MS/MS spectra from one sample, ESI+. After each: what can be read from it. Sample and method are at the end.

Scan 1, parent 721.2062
89.0408; 146 | 170.0592; 113 | 182.0265; 148 <C8H8NO2S+> | 185.0992; 122 | 186.1690; 108 | 196.0401; 339 | 197.0411; 106 | 213.1579; 127 <C9H22N2NaO2+> | 215.0890; 113 | 243.1338; 115 | 250.1264; 129 | 266.1184; 127 | 267.0467; 132 | 300.1260; 148 | 328.1750; 115 | 332.1445; 141 | 342.2002; 106 | 347.2232; 104 | 370.1820; 144 | 371.0354; 125 | 372.0989; 1000 | 372.1596; 186 | 373.1017; 153 | 374.0955; 195 | 458.2617; 113 | 464.4655; 132 | 470.4308; 113 | 477.2373; 113 | 487.2423; 111 | 502.2485; 104 | 514.4795; 141 | 535.4705; 200 | 599.8707; 136 | 640.3119; 120 | 653.0200; 134 | 693.3320; 113
Ion formula probably C32H38N6NaO8S2+. Another ion of the same compound would help confirm this. Retention 3.2 min.

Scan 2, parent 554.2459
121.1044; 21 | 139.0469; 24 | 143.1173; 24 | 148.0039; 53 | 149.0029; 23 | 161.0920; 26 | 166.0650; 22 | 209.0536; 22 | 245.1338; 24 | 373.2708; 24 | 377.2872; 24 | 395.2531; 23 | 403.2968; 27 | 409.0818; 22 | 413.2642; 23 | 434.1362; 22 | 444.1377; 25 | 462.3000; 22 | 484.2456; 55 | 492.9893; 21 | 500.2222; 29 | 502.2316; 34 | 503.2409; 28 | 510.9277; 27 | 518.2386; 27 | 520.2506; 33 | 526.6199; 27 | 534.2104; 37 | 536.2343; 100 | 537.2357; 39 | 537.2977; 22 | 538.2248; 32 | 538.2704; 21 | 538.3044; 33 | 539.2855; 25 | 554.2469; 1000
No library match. Formula: undetermined. Mass differences fit H2O to 536.2343. By mass alone: 161.0920 C6H13N2O3+. Retention 4.8 min.

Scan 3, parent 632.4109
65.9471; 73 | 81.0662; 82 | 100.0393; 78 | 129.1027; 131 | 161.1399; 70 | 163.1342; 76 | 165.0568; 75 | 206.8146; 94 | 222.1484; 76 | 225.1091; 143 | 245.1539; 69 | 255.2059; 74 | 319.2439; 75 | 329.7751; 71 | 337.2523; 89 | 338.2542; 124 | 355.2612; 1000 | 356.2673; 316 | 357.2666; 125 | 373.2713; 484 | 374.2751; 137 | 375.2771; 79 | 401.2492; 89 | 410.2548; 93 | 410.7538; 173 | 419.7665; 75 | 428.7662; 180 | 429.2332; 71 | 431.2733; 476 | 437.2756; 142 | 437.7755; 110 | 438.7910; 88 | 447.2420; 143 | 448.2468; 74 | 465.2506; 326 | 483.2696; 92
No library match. Formula: undetermined. By mass alone: 161.1399 C6H17N4O+, 129.1027 C6H13N2O+, 100.0393 C4H6NO2+. Retention 5.6 min.

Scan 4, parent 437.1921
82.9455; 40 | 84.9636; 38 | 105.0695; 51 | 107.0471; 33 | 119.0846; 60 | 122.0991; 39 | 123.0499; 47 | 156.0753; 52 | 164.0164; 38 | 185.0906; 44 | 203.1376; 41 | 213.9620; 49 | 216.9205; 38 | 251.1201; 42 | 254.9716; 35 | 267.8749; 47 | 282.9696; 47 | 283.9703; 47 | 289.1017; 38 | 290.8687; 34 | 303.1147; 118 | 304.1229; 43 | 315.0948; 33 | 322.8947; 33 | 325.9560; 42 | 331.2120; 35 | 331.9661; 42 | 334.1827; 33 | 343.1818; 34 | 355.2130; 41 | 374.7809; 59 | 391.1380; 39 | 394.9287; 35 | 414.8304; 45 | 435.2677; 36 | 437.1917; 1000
Ion formula probably C24H30NaO6+. Retention 6.1 min.

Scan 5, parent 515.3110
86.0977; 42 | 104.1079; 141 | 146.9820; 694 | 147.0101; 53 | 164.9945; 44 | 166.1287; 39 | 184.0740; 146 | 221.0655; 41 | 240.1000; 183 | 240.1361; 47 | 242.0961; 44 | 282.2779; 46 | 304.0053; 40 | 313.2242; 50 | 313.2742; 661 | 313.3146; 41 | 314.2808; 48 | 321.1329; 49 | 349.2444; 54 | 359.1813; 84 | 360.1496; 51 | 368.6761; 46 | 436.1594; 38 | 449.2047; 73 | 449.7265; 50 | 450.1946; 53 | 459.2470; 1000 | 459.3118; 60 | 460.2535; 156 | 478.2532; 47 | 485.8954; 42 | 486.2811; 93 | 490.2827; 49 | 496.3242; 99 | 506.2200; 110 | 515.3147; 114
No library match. Formula: undetermined. Mass differences fit C4H8 to 459.2470. By mass alone: 104.1079 C5H14NO+. Retention 6.7 min.

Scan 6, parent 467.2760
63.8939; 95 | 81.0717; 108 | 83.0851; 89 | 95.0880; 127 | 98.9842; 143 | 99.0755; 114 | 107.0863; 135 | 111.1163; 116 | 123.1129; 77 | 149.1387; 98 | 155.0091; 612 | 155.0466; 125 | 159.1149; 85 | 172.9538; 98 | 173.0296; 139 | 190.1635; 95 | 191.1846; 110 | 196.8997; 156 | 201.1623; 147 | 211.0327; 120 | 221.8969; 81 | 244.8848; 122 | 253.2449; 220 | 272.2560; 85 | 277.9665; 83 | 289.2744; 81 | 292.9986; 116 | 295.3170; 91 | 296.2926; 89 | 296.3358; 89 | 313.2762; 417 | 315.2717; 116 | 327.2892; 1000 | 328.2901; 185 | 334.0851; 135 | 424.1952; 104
A weak lead: LPG 16:0, C22H45O9P, [M+H-H2O]+. Retention 7.0 min.

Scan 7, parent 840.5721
104.1060; 323 <C5H14NO+> | 105.1042; 53 | 122.0289; 69 | 178.1207; 72 | 184.0773; 58 | 241.0949; 75 | 301.1731; 75 | 311.0045; 67 | 406.2676; 88 | 464.7729; 93 | 467.2747; 69 <C22H44O8P+> | 485.2591; 320 | 486.2659; 204 | 487.2587; 54 | 496.3353; 57 | 500.6047; 74 | 502.3051; 60 | 503.7229; 90 | 518.3857; 57 <C31H52NO5+> | 519.3170; 65 | 522.3546; 64 <C26H53NO7P+> | 523.3580; 64 | 524.2725; 65 | 532.7862; 63 | 532.8459; 65 | 543.9710; 60 | 544.0499; 94 | 544.1008; 74 | 544.3351; 1000 | 544.4286; 88 | 545.3384; 504 | 545.7389; 54 | 546.3458; 115 | 548.5939; 54 | 573.2478; 63 | 733.0239; 75
Ion formula probably C46H83NO10P+. This scan alone may not settle the call. Retention 7.0 min.

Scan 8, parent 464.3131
84.0810; 44 <C5H10N+> | 94.0634; 44 | 95.0764; 54 | 96.0908; 53 | 97.1029; 50 | 98.0946; 99 | 99.1151; 45 | 107.0863; 44 <C8H11+> | 109.0980; 64 | 123.1184; 51 | 124.0134; 43 | 124.1108; 48 | 140.0660; 43 | 142.0267; 47 <C2H9NO4P+> | 155.0116; 217 | 156.0186; 43 | 184.0755; 42 <C12H10NO+> | 217.7473; 45 | 221.2105; 48 | 292.3003; 1000 <C20H38N+> | 293.3028; 206 | 296.2895; 93 | 303.1016; 43 | 310.1956; 68 | 310.3092; 414 <C20H40NO+> | 311.3146; 128 | 313.2715; 41 | 327.2913; 115 <C20H39O3+> | 341.1857; 47 | 389.1515; 44 | 390.2715; 80 | 399.2867; 44 <C19H44O6P+> | 446.3033; 93 <C23H45NO5P+> | 447.2920; 59 | 452.3907; 46 | 464.3151; 106 <C23H47NO6P+ (precursor)>
Likely the lipid LPE O-18:2 (C23H46NO6P, [M+H]+). Retention 7.1 min.

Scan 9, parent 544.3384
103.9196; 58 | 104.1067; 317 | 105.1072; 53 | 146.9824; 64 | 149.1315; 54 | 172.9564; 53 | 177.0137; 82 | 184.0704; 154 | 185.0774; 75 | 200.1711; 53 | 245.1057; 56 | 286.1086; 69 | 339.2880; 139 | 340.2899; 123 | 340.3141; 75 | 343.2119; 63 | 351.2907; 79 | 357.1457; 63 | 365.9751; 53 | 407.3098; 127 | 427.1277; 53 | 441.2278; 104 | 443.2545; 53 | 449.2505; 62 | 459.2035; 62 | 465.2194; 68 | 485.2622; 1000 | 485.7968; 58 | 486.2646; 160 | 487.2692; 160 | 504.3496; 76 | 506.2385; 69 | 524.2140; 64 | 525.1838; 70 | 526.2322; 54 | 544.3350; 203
Ion formula probably C28H51NO7P+. Retention 7.1 min.

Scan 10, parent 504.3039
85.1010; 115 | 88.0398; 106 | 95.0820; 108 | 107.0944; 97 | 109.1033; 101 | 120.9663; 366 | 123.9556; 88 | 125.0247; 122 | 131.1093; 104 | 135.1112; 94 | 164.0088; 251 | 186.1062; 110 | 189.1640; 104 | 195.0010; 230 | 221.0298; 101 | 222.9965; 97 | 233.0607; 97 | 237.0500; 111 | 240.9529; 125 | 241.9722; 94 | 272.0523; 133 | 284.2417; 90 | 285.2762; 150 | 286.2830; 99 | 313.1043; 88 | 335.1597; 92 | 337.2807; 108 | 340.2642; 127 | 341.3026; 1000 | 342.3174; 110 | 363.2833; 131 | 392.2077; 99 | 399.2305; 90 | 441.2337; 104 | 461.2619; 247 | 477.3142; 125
Ion formula C23H48NNaO7P+; adduct and structure open. This scan alone may not settle the call. Retention 7.3 min.

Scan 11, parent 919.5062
138.0522; 32 | 169.0388; 47 | 184.0051; 32 | 184.0779; 47 | 189.0902; 41 <C12H13O2+> | 293.1378; 34 | 335.3102; 43 | 337.2761; 83 | 338.2724; 42 | 341.3092; 36 | 343.3034; 35 | 354.3033; 47 | 355.7415; 36 | 361.2507; 36 | 372.2339; 33 | 373.2586; 36 | 412.1061; 36 | 433.0840; 36 | 453.1768; 34 | 455.2654; 39 | 460.0964; 38 | 471.2475; 1000 | 471.3477; 36 | 471.9312; 45 | 472.2490; 107 | 472.3145; 59 | 473.2480; 85 | 474.2401; 34 | 474.2906; 49 | 504.2717; 37 | 507.1864; 46 | 536.3941; 49 | 645.3184; 39 | 765.3961; 39 | 860.2140; 38 | 870.8987; 35
Ion formula probably C44H82NaO14P2+. Another ion of the same compound would help confirm this. Retention 7.3 min.

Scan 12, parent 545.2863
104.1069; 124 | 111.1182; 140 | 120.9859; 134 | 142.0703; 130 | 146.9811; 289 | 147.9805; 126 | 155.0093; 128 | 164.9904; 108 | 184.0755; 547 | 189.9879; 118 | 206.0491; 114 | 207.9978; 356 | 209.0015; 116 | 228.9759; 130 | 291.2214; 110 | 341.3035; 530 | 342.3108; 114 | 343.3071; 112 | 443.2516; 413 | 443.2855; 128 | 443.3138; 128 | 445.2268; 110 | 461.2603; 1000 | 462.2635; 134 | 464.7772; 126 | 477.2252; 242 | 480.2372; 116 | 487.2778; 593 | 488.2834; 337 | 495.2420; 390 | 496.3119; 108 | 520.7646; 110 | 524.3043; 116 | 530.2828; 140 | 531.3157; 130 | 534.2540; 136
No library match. Formula: undetermined. Mass differences fit C5H8 to 477.2252. By mass alone: 104.1069 C5H14NO+. Retention 7.4 min.

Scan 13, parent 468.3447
95.0847; 67 <C7H11+> | 98.9844; 159 <H4O4P+> | 111.1142; 62 | 116.9942; 56 | 119.0850; 55 <C9H11+> | 125.0026; 74 | 135.0814; 75 <C9H11O+> | 147.1114; 69 | 155.0100; 169 <C3H8O5P+> | 156.0135; 57 | 158.1811; 62 | 167.0910; 82 | 170.0279; 55 | 170.9727; 74 | 173.0192; 62 | 174.9832; 63 | 185.0774; 73 | 198.1066; 68 | 214.0263; 66 | 218.1992; 60 | 226.2083; 55 | 245.1462; 55 | 251.1174; 63 | 253.0521; 63 | 294.3139; 1000 <C20H40N+> | 295.3169; 390 | 296.3185; 70 | 297.2914; 56 | 312.3268; 118 <C20H42NO+> | 313.3318; 98 | 327.3310; 62 | 331.1559; 63 | 367.1169; 79 | 367.2578; 66 | 425.3036; 60 <C21H46O6P+> | 466.3237; 73
A weak lead: LPE O-18:0, C23H50NO6P, [M+H]+. Retention 7.6 min.

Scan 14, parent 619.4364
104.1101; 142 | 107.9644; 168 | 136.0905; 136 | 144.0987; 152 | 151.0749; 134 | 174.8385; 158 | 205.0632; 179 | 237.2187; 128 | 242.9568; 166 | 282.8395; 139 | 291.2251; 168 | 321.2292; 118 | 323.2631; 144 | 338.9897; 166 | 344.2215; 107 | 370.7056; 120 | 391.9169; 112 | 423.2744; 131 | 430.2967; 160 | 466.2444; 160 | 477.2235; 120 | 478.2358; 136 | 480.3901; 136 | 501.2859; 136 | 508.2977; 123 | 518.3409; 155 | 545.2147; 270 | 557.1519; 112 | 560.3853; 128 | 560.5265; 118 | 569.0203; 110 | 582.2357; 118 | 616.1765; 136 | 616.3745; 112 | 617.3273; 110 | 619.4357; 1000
Ion formula probably C31H64NaO10+. Another ion of the same compound would help confirm this. Some main peaks are unassigned, so the spectrum may be mixed. Retention 7.8 min.

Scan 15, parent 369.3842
88.0233; 70 | 91.0421; 55 | 93.0733; 63 | 96.0871; 53 | 105.0047; 50 | 109.0991; 54 | 111.0913; 78 <C6H11N2+> | 118.0806; 60 | 123.1164; 53 <C9H15+> | 137.1316; 48 <C10H17+> | 141.0726; 59 | 143.0818; 52 | 161.1275; 58 | 163.9583; 55 | 182.0505; 59 | 189.0470; 42 | 207.2127; 55 | 209.1343; 49 | 233.1221; 58 | 240.0134; 61 | 249.2627; 48 | 250.2648; 46 | 266.2839; 53 <C18H36N+> | 267.2704; 61 | 268.2761; 116 | 295.8711; 68 | 309.1762; 51 | 324.3257; 1000 <C21H42NO+> | 324.3906; 84 | 324.7845; 65 | 325.2827; 48 | 325.3328; 180 | 326.3232; 89 | 327.2143; 46 | 332.7137; 83 | 333.2831; 62
C23H49N2O+; most likely C23H48N2O as [M+H]+. No structure assigned. Retention 7.9 min.
Possible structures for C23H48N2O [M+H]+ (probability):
0.47 Stearamidopropyl dimethylamine, CCCCCCCCCCCCCCCCCC(=O)NCCCN(C)C
0.16 N-[3-(dimethylamino)propyl]-16-methylheptadecanamide, CC(C)CCCCCCCCCCCCCCC(=O)NCCCN(C)C
0.37 something else

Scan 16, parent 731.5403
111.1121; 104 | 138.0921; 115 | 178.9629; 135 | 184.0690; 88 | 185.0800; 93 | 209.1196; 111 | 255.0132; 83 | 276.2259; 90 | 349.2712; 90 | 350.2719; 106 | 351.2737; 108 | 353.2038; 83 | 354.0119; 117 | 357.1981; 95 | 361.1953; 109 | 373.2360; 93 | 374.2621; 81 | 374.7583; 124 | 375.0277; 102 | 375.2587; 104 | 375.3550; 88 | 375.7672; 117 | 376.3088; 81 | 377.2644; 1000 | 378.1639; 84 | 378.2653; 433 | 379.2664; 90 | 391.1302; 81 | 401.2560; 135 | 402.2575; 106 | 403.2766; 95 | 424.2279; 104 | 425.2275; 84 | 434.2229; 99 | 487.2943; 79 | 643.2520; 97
Ion formula probably C42H76NaO8+. This scan alone may not settle the call. Retention 8.0 min.

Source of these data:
Organism: Mus musculus
Instrument: maXis
Health: healthy
Genotype: specific pathogen free
Sex: female
Extract: ethanol-water (9:1)
Method: extraction ethanol-water (9:1); C18 positive ESI
Data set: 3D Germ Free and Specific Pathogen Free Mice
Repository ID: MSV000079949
